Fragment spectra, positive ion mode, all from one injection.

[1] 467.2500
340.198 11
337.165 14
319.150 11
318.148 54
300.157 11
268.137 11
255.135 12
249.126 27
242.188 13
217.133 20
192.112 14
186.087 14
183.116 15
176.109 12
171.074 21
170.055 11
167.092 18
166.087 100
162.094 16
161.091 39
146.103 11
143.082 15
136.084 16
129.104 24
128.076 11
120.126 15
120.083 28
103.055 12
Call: Fragments with one fitting formula: 161.091 C6H13N2O3+, 129.104 C6H13N2O+, 103.055 C8H7+. tR 2.9 min.

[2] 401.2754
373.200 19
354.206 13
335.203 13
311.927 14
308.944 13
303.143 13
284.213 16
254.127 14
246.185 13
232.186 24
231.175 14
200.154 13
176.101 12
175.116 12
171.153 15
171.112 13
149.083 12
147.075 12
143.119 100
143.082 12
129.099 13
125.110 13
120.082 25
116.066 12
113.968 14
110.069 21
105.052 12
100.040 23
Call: Fragments with one fitting formula: 120.082 C8H10N+, 100.040 C4H6NO2+. tR 2.9 min.

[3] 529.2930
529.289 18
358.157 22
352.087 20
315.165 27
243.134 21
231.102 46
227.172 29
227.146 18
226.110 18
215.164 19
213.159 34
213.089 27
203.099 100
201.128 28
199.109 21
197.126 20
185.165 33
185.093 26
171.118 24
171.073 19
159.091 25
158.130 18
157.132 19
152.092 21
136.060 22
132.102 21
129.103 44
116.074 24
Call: Fragments with one fitting formula: 171.118 C13H15+. Candidate ion formulas, none certain: C26H45N2O7S+, score 0.10. tR 3.0 min.

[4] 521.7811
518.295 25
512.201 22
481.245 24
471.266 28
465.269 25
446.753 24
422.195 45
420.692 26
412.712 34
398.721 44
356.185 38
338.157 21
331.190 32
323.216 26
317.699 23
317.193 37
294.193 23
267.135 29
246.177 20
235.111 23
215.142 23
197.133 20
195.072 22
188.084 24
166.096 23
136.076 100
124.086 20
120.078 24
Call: Mass differences fit C2H5NO2 to 446.753. tR 3.0 min.

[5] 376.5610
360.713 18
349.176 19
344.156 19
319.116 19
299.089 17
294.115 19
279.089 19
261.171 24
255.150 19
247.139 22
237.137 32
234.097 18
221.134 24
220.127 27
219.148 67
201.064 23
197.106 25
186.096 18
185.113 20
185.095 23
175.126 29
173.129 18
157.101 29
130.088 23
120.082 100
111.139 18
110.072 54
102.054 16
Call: Fragments with one fitting formula: 157.101 C12H13+, 130.088 C6H12NO2+, 120.082 C8H10N+, 102.054 C4H8NO2+. tR 3.0 min.

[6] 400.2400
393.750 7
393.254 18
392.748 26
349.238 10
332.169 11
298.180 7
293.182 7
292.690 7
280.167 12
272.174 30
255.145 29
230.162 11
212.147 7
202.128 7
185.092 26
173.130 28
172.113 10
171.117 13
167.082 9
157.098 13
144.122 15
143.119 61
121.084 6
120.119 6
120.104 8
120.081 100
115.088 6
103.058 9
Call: Fragments with one fitting formula: 172.113 C12H14N+, 143.119 C7H15N2O+, 120.081 C8H10N+. tR 3.2 min.

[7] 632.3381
630.369 19
465.227 14
428.257 17
410.238 25
403.168 31
400.256 31 C18H34N5O5+
383.230 22 C18H31N4O5+
382.236 17
328.218 15 C11H30N5O6+
316.153 14
315.163 51
302.116 24
297.154 100
291.136 13
287.172 36 C12H23N4O4+
269.151 24
260.101 14
258.145 15
228.133 16
216.099 49
215.141 13
213.158 44
205.093 17 C6H13N4O4+
201.123 15 C9H17N2O3+
185.170 13
171.115 18
163.064 14
102.058 15
Call: Best ion formula, uncertain: C30H46N7O8+. Confidence 0.57. tR 3.2 min.
Structure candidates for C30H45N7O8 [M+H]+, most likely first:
- CCC(C)C(N)C(=O)NC(C(=O)NC(C(=O)NC(CC(N)=O)C(=O)NC(Cc1c[nH]c2ccccc12)C(=O)O)C(C)O)C(C)C (29%)
- not listed (71%)

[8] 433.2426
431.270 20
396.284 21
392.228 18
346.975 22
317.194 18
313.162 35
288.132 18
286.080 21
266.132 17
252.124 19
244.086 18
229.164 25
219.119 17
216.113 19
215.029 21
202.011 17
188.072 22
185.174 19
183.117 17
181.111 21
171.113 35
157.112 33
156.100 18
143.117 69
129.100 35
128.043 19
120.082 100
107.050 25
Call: Fragments with one fitting formula: 107.050 C7H7O+. tR 3.2 min.

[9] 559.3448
488.291 18 C25H38N5O5+
400.253 28
390.122 18
383.791 18
382.243 18
355.235 20
316.165 21
315.165 56
297.155 100
287.172 37 C12H23N4O4+
269.159 46
252.140 18 C17H18NO+
243.141 19
239.123 18 C8H19N2O6+
228.135 61 C10H18N3O3+
201.123 29 C9H17N2O3+
199.177 25
183.114 20 C9H15N2O2+
175.115 48
174.089 26
173.129 57 C8H17N2O2+
172.150 17
171.111 45
156.080 18 C11H10N+
154.158 23
132.103 19 C6H14NO2+
130.092 21
111.094 26
Call: Best ion formula, uncertain: C25H47N6O8+. Confidence 0.57. tR 3.2 min.

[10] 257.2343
257.234 28 C13H29N4O+ (precursor)
245.067 11
242.077 6
241.213 8
240.287 9
240.206 7 C13H26N3O+
198.185 100 C12H24NO+
167.088 6
141.138 10 C8H17N2+
132.083 10
128.115 12
119.045 14
114.100 14
98.975 8
Call: Ion C13H29N4O+, likely [M+H]+ of C13H28N4O; structure open. Confidence 0.74. tR 3.4 min.
Structure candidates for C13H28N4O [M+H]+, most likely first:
- CCCCCCCC(=O)NCCCCNC(=N)N (in silico) (21%)
- not listed (79%)

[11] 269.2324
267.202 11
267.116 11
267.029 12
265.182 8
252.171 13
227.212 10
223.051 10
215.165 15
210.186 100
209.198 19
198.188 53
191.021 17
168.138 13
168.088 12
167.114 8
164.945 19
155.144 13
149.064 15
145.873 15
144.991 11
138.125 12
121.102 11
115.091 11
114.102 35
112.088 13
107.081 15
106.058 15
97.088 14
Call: Best ion formula, uncertain: C14H29N4O+. Much of the strong signal is not assigned to this ion. tR 3.5 min.

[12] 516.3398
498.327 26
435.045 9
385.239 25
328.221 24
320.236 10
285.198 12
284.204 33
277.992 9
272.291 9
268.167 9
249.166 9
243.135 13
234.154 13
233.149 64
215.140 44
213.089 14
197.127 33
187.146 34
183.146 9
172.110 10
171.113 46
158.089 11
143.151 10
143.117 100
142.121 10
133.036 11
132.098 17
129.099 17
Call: No annotation. tR 3.6 min.

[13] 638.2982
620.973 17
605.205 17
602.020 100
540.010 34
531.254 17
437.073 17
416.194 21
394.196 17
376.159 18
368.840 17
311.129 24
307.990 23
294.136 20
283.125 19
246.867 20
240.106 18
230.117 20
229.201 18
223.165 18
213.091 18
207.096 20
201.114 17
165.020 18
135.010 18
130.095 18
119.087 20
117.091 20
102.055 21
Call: Fragments with one fitting formula: 119.087 C9H11+, 102.055 C4H8NO2+. tR 4.4 min.

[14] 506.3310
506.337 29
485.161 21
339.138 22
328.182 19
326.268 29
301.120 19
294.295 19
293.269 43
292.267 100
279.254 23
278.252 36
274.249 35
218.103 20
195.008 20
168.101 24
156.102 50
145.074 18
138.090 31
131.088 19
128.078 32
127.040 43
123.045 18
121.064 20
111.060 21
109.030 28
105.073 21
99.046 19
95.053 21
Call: Mass differences fit C6H12O6 to 326.268. Fragments with one fitting formula: 123.045 C7H7O2+. tR 4.7 min.

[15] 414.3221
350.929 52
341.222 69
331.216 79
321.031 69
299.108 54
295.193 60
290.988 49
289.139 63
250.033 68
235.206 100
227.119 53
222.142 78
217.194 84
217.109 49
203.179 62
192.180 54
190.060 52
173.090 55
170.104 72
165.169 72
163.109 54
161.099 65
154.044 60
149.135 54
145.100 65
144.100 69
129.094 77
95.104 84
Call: Unassigned. tR 4.8 min.

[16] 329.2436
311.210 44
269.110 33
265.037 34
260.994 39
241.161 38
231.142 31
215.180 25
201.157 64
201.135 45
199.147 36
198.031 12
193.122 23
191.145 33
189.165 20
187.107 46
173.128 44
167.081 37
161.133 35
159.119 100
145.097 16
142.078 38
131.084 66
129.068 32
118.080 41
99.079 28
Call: Best ion formula, uncertain: C20H34NaO2+. This spectrum alone may not be enough to confirm it. Much of the strong signal is not assigned to this ion. tR 5.1 min.

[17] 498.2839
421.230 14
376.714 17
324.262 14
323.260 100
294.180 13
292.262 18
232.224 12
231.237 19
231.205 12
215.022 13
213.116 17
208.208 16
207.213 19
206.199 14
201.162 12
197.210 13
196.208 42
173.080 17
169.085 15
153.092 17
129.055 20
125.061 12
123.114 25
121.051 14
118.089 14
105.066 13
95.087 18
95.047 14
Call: Fragments with one fitting formula: 95.087 C7H11+. tR 5.1 min.

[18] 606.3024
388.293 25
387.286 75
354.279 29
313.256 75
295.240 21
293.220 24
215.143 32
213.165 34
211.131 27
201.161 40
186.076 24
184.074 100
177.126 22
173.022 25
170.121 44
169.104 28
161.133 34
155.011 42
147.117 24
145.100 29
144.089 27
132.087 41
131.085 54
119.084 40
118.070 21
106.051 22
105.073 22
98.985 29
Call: Fragments with one fitting formula: 161.133 C12H17+, 147.117 C11H15+, 131.085 C10H11+. tR 5.3 min.

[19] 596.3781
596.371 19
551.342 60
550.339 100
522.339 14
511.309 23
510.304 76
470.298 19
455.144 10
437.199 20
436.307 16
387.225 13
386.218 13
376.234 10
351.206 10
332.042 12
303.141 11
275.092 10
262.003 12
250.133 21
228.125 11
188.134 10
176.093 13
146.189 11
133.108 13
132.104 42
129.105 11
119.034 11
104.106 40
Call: Mass differences fit C2H6O to 550.339. Fragments with one fitting formula: 104.106 C5H14NO+. tR 5.4 min.

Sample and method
Organism or sample type: Oculina patagonica
Mass spectrometer: maXis
Study design: Oculina patagonica corals and the pathogens Vibrio mediterranei and Vibrio coralliilyticus were studied alone and together, in petri-dish cultures and in coral experiments at 20 and 28 °C. Corals were uninfected, infected, or exposed to vibrios enclosed in dialysis membranes. The aim was to see how Vibrio competition changes coral metabolomes.
Run details: method: C18 reversed phase, ESI positive, maXis Q-TOF; treatment: coral with the two vibrios in the same membrane; material: coral tissue; setting: 20 °C
Study: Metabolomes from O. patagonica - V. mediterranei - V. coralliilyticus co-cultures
